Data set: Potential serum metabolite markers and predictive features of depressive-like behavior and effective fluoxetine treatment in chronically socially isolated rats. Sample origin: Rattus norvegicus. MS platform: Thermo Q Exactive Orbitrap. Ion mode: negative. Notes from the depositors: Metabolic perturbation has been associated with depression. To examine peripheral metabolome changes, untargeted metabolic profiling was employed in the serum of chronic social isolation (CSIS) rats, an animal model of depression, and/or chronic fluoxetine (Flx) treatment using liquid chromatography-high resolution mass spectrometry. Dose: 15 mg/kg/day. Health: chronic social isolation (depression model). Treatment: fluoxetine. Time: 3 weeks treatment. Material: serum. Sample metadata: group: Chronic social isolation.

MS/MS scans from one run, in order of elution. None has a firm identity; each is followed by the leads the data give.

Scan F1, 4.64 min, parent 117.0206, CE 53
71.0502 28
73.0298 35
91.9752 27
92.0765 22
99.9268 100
No formula scored well. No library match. The spectrum may be mixed.

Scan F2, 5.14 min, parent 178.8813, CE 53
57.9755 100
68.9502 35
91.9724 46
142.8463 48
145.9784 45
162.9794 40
Likely inorganic or metal-containing ion. Estimated probability 0.65.

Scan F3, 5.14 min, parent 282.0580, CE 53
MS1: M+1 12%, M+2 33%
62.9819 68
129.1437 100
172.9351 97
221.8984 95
Likely inorganic or metal-containing ion. Estimated probability 0.65.

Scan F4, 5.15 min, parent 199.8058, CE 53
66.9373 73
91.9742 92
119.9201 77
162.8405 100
Likely inorganic or metal-containing ion. Estimated probability 0.65.

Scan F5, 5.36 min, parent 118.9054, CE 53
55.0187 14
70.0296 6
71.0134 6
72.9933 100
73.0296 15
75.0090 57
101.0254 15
No formula scored well. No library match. The spectrum may be mixed.

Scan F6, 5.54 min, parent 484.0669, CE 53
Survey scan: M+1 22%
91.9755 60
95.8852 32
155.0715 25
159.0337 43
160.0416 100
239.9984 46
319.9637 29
Ranked ion formulas (unconfirmed): C18H20N3O9P2- (88% of fragment height). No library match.

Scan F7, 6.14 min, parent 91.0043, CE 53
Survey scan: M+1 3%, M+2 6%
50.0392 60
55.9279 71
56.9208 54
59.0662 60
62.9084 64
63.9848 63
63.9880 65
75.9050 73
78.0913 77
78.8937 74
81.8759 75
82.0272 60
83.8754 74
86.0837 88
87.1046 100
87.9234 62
Likely inorganic or metal-containing ion. Estimated probability 0.65.

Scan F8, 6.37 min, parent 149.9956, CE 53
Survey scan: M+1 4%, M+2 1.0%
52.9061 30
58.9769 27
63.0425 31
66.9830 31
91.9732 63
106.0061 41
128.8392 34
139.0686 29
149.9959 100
Likely inorganic or metal-containing ion. Estimated probability 0.65.
